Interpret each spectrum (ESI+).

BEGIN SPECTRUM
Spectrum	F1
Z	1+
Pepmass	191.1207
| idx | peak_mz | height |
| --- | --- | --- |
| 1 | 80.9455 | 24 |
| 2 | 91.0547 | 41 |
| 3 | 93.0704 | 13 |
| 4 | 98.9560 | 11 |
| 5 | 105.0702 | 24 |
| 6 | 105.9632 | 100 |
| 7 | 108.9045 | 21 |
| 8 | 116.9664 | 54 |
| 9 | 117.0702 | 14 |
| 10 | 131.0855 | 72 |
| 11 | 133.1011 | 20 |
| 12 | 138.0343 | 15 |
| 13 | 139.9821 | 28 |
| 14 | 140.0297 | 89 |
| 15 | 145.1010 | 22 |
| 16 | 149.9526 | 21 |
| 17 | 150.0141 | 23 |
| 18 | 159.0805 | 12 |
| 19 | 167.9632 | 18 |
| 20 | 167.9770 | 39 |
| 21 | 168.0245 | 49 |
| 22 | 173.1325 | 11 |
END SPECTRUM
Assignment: Ion formula probably C8H19N2OS+. Another ion of the same compound would help confirm this. Some main peaks are unassigned, so the spectrum may be mixed. It comes off at 504 s.

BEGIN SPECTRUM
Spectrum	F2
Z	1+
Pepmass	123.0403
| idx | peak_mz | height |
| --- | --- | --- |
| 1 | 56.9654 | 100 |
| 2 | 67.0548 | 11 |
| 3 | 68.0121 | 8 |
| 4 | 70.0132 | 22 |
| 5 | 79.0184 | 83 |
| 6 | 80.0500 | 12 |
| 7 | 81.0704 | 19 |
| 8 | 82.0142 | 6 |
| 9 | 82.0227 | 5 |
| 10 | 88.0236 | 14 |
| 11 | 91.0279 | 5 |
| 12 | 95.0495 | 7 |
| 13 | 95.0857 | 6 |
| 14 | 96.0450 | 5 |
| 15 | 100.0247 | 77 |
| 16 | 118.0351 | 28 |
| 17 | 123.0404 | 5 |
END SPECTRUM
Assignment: Small ions: 67.0548 C5H7+. It comes off at 504 s.

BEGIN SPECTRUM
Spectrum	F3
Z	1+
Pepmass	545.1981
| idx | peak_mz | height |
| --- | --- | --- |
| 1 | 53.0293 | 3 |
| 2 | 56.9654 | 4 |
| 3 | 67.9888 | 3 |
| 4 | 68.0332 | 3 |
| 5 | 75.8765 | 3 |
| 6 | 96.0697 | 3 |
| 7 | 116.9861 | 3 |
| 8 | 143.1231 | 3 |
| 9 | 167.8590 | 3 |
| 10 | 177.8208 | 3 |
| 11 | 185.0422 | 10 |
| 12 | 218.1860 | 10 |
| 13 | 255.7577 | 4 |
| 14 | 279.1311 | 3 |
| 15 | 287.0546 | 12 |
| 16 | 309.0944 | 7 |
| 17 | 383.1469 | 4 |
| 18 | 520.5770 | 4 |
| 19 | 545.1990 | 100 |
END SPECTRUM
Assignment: Composition C26H34NaO11+; not identified further. It comes off at 505 s.

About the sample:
Organism or sample type: Arabidopsis thaliana
MS platform: Q Exactive
Run details: treatment: wounding; material: leaves; method: C18 reverse phase, positive ESI, Q Exactive; setting: ambient light; genotype: wild type (Col); time: 3 h after wounding; extract: methanol-water (1:1)
Data set: Athaliana WT mutant 0-6h positive mode
